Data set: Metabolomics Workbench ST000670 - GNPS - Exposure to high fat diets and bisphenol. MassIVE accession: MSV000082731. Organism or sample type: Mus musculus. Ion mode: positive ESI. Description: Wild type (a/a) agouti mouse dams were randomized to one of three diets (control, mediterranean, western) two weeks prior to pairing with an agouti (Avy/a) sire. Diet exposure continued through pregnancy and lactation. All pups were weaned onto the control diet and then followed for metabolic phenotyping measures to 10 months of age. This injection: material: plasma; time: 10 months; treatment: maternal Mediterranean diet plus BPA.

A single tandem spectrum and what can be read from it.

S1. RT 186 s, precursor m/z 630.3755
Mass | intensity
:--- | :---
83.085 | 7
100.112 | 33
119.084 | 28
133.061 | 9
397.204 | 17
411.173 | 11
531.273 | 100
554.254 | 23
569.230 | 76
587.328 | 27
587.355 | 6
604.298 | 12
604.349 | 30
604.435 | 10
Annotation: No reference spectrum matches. No formula scored well. Small ions: 100.112 C6H14N+, 83.085 C6H11+.
